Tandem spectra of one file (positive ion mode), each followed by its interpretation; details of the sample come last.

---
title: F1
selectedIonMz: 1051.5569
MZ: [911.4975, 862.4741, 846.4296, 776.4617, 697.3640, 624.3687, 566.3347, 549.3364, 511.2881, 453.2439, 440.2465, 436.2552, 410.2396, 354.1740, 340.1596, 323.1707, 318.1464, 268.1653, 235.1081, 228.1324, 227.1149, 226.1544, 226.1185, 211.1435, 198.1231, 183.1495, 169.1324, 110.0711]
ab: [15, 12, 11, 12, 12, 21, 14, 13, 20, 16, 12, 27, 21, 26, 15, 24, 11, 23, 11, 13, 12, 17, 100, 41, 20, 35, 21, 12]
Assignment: Small ions: 110.0711 C5H8N3+. RT 322 s.

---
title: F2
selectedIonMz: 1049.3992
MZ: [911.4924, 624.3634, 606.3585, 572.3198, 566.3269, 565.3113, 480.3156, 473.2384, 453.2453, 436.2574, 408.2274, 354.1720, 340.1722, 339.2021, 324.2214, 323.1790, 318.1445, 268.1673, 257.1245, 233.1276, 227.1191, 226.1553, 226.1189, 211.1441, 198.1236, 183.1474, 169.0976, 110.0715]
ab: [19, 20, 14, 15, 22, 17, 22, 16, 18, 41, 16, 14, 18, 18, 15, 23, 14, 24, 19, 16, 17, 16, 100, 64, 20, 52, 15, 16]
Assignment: Small ions: 169.0976 C8H13N2O2+, 110.0715 C5H8N3+. RT 328 s.

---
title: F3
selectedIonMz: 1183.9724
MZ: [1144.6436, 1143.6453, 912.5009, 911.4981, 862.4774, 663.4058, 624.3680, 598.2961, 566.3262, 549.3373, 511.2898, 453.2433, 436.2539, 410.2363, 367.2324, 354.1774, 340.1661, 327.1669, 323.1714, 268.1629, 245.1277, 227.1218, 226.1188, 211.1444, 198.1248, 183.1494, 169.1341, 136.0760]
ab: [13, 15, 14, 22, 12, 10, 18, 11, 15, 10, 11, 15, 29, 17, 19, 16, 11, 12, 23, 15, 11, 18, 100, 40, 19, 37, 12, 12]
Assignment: Small ions: 169.1341 C9H17N2O+, 136.0760 C8H10NO+. RT 318 s.

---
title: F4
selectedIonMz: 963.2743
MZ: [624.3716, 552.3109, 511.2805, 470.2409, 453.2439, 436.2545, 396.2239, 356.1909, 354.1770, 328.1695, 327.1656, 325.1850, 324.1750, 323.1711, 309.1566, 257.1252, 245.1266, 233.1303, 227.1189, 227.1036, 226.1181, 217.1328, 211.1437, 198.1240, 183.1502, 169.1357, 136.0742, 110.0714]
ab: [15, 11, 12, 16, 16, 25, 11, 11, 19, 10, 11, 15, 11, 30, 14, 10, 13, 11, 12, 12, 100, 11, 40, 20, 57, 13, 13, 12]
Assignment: Small ions: 110.0714 C5H8N3+. RT 309 s.

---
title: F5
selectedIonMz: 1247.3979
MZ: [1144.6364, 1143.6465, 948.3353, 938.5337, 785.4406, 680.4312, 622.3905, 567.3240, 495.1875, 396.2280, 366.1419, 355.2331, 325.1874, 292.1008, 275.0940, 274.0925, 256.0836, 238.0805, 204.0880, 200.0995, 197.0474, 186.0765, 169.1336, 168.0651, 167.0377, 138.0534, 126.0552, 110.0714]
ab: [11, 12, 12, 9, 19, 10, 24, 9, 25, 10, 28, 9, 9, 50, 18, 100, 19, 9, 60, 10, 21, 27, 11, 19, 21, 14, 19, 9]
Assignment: Small ions: 169.1336 C9H17N2O+, 126.0552 C6H8NO2+, 110.0714 C5H8N3+. RT 268 s.

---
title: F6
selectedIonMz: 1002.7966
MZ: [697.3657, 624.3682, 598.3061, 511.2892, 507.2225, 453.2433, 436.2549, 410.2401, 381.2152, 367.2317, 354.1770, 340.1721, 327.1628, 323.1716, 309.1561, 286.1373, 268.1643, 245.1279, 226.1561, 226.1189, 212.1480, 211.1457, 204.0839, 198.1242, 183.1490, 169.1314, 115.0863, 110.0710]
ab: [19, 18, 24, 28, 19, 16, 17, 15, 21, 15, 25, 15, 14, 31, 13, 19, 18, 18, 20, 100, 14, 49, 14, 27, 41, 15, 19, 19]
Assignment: Small ions: 115.0863 C5H11N2O+, 110.0710 C5H8N3+. RT 311 s.

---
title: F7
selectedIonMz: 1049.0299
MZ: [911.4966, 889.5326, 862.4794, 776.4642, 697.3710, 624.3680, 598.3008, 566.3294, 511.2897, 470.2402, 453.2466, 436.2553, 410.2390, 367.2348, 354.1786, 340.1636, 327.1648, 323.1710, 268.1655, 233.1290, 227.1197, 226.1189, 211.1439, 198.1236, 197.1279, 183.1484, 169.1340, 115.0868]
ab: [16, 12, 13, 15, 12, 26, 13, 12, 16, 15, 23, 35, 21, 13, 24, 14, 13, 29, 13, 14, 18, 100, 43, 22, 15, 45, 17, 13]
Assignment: Small ions: 169.1340 C9H17N2O+, 115.0868 C5H11N2O+. RT 312 s.

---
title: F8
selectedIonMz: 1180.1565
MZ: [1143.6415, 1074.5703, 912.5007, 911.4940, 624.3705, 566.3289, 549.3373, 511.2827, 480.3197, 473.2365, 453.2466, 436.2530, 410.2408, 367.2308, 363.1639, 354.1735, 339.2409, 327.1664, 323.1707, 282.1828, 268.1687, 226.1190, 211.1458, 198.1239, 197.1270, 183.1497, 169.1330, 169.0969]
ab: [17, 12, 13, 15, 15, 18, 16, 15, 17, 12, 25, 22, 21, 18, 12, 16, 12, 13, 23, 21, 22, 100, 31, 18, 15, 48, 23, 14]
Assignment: Small ions: 169.0969 C8H13N2O2+. RT 321 s.

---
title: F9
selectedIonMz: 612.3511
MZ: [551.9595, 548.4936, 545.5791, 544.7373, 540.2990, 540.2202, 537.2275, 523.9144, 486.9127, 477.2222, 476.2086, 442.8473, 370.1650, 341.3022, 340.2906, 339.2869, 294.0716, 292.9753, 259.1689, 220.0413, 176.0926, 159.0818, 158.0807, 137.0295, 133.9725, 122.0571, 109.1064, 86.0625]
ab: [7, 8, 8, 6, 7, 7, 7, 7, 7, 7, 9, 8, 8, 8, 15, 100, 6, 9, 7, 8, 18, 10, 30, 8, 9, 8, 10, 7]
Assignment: Tentative composition C28H55NO11P+. This scan alone may not settle the call. RT 397 s.

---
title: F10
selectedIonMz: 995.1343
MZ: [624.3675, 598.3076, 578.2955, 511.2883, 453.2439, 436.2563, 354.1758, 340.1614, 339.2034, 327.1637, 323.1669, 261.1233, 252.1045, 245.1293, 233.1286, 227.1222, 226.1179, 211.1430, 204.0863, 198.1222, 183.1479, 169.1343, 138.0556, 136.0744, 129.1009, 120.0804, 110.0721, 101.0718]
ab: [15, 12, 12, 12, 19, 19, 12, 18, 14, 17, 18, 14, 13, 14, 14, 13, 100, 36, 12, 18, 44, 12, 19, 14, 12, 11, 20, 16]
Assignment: Small ions: 120.0804 C8H10N+. RT 300 s.

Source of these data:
Species: Homo sapiens
MS platform: maXis
Sample metadata: extract: methanol-water (4:1); material: breast milk; method: positive ESI, C18 RP-UPLC, maXis Impact, 5 uL injection; clinical group: healthy
Tags: breast milk, GNPS, SEED CMI
